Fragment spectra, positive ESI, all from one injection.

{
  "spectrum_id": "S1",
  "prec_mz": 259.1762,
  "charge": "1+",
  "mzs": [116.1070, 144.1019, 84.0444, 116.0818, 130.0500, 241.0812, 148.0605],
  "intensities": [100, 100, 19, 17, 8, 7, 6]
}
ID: Best ion formula, uncertain: C11H23N4O3+. Confidence 0.51. Retention 117 s.
Fragment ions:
  84.0444 C4H6NO+
  116.0818 C4H10N3O+
  116.1070 C6H14NO+
  130.0500 C5H8NO3+
  144.1019 C7H14NO2+

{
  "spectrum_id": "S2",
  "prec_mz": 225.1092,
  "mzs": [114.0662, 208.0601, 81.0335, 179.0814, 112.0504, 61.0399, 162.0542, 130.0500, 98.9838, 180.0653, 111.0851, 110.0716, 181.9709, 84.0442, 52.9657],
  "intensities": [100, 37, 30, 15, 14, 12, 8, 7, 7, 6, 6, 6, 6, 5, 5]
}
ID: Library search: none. No formula scored well. Small ions: 114.0662 C4H8N3O+, 112.0504 C4H6N3O+, 110.0716 C5H8N3+. Retention 103 s.

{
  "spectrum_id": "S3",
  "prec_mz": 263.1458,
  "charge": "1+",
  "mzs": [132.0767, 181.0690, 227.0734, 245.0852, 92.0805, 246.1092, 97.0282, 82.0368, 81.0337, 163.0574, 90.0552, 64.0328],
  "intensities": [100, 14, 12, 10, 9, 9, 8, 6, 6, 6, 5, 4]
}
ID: Best ion formula, uncertain: C8H19N6O4+. Confidence 0.79. Retention 108 s.
Fragment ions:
  90.0552 C3H8NO2+
  132.0767 C4H10N3O2+

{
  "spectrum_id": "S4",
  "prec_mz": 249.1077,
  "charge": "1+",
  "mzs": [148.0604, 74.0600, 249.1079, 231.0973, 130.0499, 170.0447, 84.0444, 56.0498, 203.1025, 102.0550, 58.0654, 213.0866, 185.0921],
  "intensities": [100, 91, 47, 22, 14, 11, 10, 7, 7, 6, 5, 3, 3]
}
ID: [M+H]+ of C9H16N2O6; a weak lead is Thr-Glu, CC(O)C(N)C(=O)NC(CCC(=O)O)C(=O)O or something close to it. Class: Carboxylic acids and derivatives. Confidence 0.53. Retention 118 s.
Chance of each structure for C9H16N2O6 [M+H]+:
  Thr-Glu, CC(O)C(N)C(=O)NC(CCC(=O)O)C(=O)O 0.53
  something else 0.47
Fragment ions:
  56.0498 C3H6N+
  58.0654 C3H8N+
  74.0600 C3H8NO+
  84.0444 C4H6NO+
  102.0550 C4H8NO2+
  130.0499 C5H8NO3+
  148.0604 C5H10NO4+
  170.0447 C7H8NO4+ loss of C2H9NO2
  203.1025 C8H15N2O4+ loss of CH2O2
  231.0973 C9H15N2O5+ loss of H2O
  249.1079 C9H17N2O6+ (precursor)

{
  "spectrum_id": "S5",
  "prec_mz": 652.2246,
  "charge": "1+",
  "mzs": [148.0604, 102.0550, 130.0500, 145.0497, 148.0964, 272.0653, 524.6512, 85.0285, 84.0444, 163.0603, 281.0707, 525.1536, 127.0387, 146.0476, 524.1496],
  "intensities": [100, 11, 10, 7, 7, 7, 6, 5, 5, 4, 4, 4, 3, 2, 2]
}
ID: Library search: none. No formula scored well. Small ions: 148.0964 C6H14NO3+, 148.0604 C5H10NO4+, 145.0497 C6H9O4+, 130.0500 C5H8NO3+, 102.0550 C4H8NO2+, 85.0285 C4H5O2+, 84.0444 C4H6NO+. Retention 118 s.

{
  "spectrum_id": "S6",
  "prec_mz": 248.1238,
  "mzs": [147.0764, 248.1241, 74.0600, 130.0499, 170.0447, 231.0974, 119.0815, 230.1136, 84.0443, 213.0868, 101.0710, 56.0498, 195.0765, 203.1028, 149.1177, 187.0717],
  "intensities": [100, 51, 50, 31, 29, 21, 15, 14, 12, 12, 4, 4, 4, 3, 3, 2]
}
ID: [M+H]+ of C9H17N3O5; a weak lead is H-thr-gln-oh, CC(O)C(N)C(=O)NC(CCC(N)=O)C(=O)O or something close to it. Confidence 0.56. Retention 103 s.
Chance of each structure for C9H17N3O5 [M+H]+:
  H-thr-gln-oh, CC(O)C(N)C(=O)NC(CCC(N)=O)C(=O)O 0.56
  something else 0.44
Fragment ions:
  74.0600 C3H8NO+
  84.0443 C4H6NO+
  119.0815 C4H11N2O2+
  130.0499 C5H8NO3+
  147.0764 C5H11N2O3+
  170.0447 C7H8NO4+ loss of C2H10N2O
  213.0868 C9H13N2O4+ loss of H2O + NH3
  230.1136 C9H16N3O4+ loss of H2O
  231.0974 C9H15N2O5+ loss of NH3
  248.1241 C9H18N3O5+ (precursor)

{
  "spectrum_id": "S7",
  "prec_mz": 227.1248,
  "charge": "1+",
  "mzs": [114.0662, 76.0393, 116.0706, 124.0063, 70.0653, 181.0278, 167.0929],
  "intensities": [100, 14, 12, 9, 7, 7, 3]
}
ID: Best ion formula, uncertain: C8H15N6O2+. Confidence 0.80. Retention 101 s.
Fragment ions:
  70.0653 C4H8N+
  76.0393 C2H6NO2+
  114.0662 C4H8N3O+

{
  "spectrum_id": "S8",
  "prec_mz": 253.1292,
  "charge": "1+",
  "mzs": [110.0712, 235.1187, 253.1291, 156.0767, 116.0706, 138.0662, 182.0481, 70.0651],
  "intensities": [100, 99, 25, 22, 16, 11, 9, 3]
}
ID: [M+H]+ of C11H16N4O3; a weak lead is Histidylproline, NC(Cc1c[nH]cn1)C(=O)N1CCCC1C(=O)O or something close to it. Confidence 0.54. Retention 116 s.
Chance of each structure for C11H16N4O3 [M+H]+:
  Histidylproline, NC(Cc1c[nH]cn1)C(=O)N1CCCC1C(=O)O 0.54
  Pro-His, O=C(O)C(Cc1cnc[nH]1)NC(=O)C1CCCN1 0.03
  something else 0.43
Fragment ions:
  110.0712 C5H8N3+
  116.0706 C5H10NO2+
  138.0662 C6H8N3O+
  156.0767 C6H10N3O2+ loss of C5H7NO
  235.1187 C11H15N4O2+ loss of H2O
  253.1291 C11H17N4O3+ (precursor)

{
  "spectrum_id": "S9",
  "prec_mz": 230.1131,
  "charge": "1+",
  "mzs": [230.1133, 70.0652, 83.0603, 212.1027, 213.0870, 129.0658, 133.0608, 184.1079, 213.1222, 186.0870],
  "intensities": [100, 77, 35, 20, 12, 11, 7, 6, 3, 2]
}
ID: [M+H]+ of C9H15N3O4; a weak lead is prolylasparagine, NC(=O)CC(NC(=O)C1CCCN1)C(=O)O or something close to it. Confidence 0.62. Retention 107 s.
Chance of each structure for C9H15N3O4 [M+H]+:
  prolylasparagine, NC(=O)CC(NC(=O)C1CCCN1)C(=O)O 0.62
  something else 0.38
Fragment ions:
  70.0652 C4H8N+
  83.0603 C4H7N2+
  129.0658 C5H9N2O2+
  133.0608 C4H9N2O3+ loss of C5H7NO
  184.1079 C8H14N3O2+ loss of CH2O2
  212.1027 C9H14N3O3+ loss of H2O
  213.0870 C9H13N2O4+ loss of NH3
  230.1133 C9H16N3O4+ (precursor)

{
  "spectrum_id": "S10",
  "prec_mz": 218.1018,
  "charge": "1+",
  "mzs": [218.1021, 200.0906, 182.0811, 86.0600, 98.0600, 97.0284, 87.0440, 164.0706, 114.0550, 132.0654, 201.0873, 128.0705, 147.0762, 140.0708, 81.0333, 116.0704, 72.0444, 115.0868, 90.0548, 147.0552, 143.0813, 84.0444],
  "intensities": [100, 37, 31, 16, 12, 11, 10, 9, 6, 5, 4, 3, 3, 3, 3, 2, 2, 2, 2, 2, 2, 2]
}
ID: Composition C9H16NO5+; not identified further. Confidence 0.92. Retention 114 s.
Fragment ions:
  72.0444 C3H6NO+
  81.0333 C5H5O+
  84.0444 C4H6NO+
  86.0600 C4H8NO+
  87.0440 C4H7O2+
  90.0548 C3H8NO2+
  97.0284 C5H5O2+
  98.0600 C5H8NO+
  114.0550 C5H8NO2+
  116.0704 C5H10NO2+
  128.0705 C6H10NO2+ loss of C3H6O3
  132.0654 C5H10NO3+ loss of C4H6O2
  140.0708 C7H10NO2+ loss of C2H6O3
  164.0706 C9H10NO2+ loss of 3 H2O
  182.0811 C9H12NO3+ loss of 2 H2O
  218.1021 C9H16NO5+ (precursor)

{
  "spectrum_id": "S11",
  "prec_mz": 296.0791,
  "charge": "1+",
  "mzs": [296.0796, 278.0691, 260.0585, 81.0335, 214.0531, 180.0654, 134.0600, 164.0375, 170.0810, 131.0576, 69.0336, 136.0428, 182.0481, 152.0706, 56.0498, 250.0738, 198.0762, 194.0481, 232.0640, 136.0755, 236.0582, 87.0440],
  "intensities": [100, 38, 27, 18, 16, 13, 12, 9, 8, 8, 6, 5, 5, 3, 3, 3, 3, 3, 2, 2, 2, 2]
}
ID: Best ion formula, uncertain: C10H18NO7S+. Another ion of the same compound would help confirm this. Confidence 0.78. Retention 115 s.
Fragment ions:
  56.0498 C3H6N+
  69.0336 C4H5O+
  81.0335 C5H5O+
  87.0440 C4H7O2+
  134.0600 C8H8NO+
  136.0428 C4H10NO2S+
  136.0755 C8H10NO+
  152.0706 C8H10NO2+
  164.0375 C5H10NO3S+
  170.0810 C8H12NO3+
  180.0654 C9H10NO3+
  182.0481 C5H12NO4S+
  194.0481 C6H12NO4S+
  198.0762 C9H12NO4+ loss of CH6O3S
  214.0531 C9H12NO3S+ loss of CH6O4
  232.0640 C9H14NO4S+ loss of CH2O2 + H2O
  236.0582 C8H14NO5S+ loss of C2H4O2
  250.0738 C9H16NO5S+ loss of CH2O2
  260.0585 C10H14NO5S+ loss of 2 H2O
  278.0691 C10H16NO6S+ loss of H2O
  296.0796 C10H18NO7S+ (precursor)

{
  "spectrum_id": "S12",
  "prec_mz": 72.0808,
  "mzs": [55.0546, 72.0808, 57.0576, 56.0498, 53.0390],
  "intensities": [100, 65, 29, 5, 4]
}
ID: Composition C4H10N+; not identified further. Confidence 1.00. Retention 103 s.
Fragment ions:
  55.0546 C4H7+ loss of NH3
  56.0498 C3H6N+ loss of CH4
  72.0808 C4H10N+ (precursor)

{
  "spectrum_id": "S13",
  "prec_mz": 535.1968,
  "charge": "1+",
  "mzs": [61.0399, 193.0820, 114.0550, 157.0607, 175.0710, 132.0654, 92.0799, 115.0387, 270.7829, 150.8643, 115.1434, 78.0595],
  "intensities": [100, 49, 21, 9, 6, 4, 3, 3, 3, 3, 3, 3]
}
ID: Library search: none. Tentative formulas, best first: C31H27N4O5+, score 0.18. Small ions: 157.0607 C6H9N2O3+, 114.0550 C5H8NO2+. Retention 107 s.

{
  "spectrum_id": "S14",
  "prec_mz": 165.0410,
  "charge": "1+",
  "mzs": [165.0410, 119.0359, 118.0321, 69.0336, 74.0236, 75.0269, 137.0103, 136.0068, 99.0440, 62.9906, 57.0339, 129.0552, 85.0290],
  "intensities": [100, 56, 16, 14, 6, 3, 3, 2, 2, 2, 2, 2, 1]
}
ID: Composition C5H10NO3S+; not identified further. What was isolated is the M+1 isotope of that ion. Retention 113 s.

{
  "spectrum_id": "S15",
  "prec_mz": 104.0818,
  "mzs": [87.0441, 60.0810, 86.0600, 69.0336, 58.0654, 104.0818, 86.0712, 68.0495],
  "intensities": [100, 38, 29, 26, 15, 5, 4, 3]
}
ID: Composition C3H10N3O+; not identified further. A better scan would help confirm this. Retention 102 s.

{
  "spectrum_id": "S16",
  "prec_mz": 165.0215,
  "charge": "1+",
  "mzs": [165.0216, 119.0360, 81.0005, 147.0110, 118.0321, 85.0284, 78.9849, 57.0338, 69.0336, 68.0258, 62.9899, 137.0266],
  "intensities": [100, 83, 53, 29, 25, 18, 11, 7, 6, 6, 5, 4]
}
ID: Best ion formula, uncertain: C5H9O4S+. Confidence 0.74. Retention 102 s.
Chance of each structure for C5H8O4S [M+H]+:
  3-methylsulfonyloxolan-2-one, CS(=O)(=O)C1CCOC1=O 0.13
  something else 0.87
Fragment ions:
  57.0338 C3H5O+
  62.9899 CH3OS+
  69.0336 C4H5O+ loss of CH4O3S
  78.9849 CH3O2S+ loss of C4H6O2
  81.0005 CH5O2S+ loss of C4H4O2
  85.0284 C4H5O2+ loss of CH4O2S
  137.0266 C4H9O3S+ loss of CO
  147.0110 C5H7O3S+ loss of H2O
  165.0216 C5H9O4S+ (precursor)

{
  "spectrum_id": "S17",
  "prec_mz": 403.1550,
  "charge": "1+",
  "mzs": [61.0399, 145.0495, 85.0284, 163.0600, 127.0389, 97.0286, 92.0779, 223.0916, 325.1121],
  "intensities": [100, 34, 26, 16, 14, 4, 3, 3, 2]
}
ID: Best ion formula, uncertain: C13H27N2O12+. Another ion of the same compound would help confirm this. Confidence 0.74. Retention 105 s.
Fragment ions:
  85.0284 C4H5O2+
  127.0389 C6H7O3+
  145.0495 C6H9O4+
  163.0600 C6H11O5+

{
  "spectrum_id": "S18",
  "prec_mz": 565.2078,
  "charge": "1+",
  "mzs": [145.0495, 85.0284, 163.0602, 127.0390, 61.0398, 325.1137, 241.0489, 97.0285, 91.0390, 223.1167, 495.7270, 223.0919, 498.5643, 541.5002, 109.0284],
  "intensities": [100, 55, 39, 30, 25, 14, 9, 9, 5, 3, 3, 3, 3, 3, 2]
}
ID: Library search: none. Tentative formulas, best first: C32H29N4O6+, score 0.08. Small ions: 163.0602 C6H11O5+, 145.0495 C6H9O4+, 127.0390 C6H7O3+, 97.0285 C5H5O2+, 85.0284 C4H5O2+. Commonly read as 163.0602 (hexose oxonium), though other structures fit. Retention 117 s.

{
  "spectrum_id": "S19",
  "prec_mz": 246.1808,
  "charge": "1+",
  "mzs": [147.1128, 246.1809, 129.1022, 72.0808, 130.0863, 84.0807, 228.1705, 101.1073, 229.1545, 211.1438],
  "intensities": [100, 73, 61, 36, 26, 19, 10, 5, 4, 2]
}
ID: [M+H]+ of C11H23N3O3; a weak lead is Valyllysine, CC(C)C(N)C(=O)NC(CCCCN)C(=O)O or something close to it. Class: Carboxylic acids and derivatives. Confidence 0.52. Retention 102 s.
Chance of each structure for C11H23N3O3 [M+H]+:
  Valyllysine, CC(C)C(N)C(=O)NC(CCCCN)C(=O)O 0.52
  something else 0.48
Fragment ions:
  72.0808 C4H10N+
  84.0807 C5H10N+
  101.1073 C5H13N2+
  129.1022 C6H13N2O+
  130.0863 C6H12NO2+
  147.1128 C6H15N2O2+ loss of C5H9NO
  228.1705 C11H22N3O2+ loss of H2O
  229.1545 C11H21N2O3+ loss of NH3
  246.1809 C11H24N3O3+ (precursor)

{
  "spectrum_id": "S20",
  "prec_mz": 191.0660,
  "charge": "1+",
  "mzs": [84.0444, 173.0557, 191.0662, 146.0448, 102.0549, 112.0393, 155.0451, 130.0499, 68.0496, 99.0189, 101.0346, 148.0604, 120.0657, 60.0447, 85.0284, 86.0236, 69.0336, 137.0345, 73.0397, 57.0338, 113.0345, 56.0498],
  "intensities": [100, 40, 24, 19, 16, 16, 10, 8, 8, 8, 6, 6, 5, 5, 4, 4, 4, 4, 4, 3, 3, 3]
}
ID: [M+H]+ of C6H10N2O5; a weak lead is 5-[(1S,2R)-1,2,3-trihydroxypropyl]imidazolidine-2,4-dione, O=C1NC(=O)C(C(O)C(O)CO)N1 or something close to it. Confidence 0.50. Retention 112 s.
Chance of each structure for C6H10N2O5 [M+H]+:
  5-[(1S,2R)-1,2,3-trihydroxypropyl]imidazolidine-2,4-dione, O=C1NC(=O)C(C(O)C(O)CO)N1 0.26
  something else 0.74
Fragment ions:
  60.0447 C2H6NO+
  68.0496 C4H6N+
  69.0336 C4H5O+
  84.0444 C4H6NO+
  85.0284 C4H5O2+
  86.0236 C3H4NO2+
  99.0189 C3H3N2O2+ loss of C3H8O3
  101.0346 C3H5N2O2+ loss of C3H6O3
  102.0549 C4H8NO2+ loss of C2H3NO3
  112.0393 C5H6NO2+ loss of CH5NO3
  120.0657 C4H10NO3+ loss of C2HNO2
  130.0499 C5H8NO3+ loss of CH3NO2
  146.0448 C5H8NO4+ loss of CH3NO
  148.0604 C5H10NO4+ loss of HNCO
  155.0451 C6H7N2O3+ loss of 2 H2O
  173.0557 C6H9N2O4+ loss of H2O
  191.0662 C6H11N2O5+ (precursor)

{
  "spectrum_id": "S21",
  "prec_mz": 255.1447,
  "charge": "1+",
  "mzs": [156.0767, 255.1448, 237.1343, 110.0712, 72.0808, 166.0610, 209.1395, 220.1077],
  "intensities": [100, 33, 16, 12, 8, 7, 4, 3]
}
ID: [M+H]+ of C11H18N4O3; a weak lead is valylhistidine, CC(C)C(N)C(=O)NC(Cc1cnc[nH]1)C(=O)O or something close to it. Class: Carboxylic acids and derivatives. Confidence 0.53. Retention 107 s.
Chance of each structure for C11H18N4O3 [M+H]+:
  valylhistidine, CC(C)C(N)C(=O)NC(Cc1cnc[nH]1)C(=O)O 0.39
  something else 0.61
Fragment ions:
  72.0808 C4H10N+
  110.0712 C5H8N3+
  156.0767 C6H10N3O2+ loss of C5H9NO
  166.0610 C7H8N3O2+ loss of C4H11NO
  237.1343 C11H17N4O2+ loss of H2O
  255.1448 C11H19N4O3+ (precursor)

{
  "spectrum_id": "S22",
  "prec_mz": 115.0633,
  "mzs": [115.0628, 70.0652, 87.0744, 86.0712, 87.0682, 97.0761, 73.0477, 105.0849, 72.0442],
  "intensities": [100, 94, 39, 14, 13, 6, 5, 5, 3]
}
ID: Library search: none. No formula scored well. Precursor loses CO to 87.0682. Small ions: 70.0652 C4H8N+. Commonly read as 70.0652 (proline immonium), though other structures fit. Retention 102 s.

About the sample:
Species: Homo sapiens
Method: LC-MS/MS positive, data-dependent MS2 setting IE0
Material: vaginal fluid
Study: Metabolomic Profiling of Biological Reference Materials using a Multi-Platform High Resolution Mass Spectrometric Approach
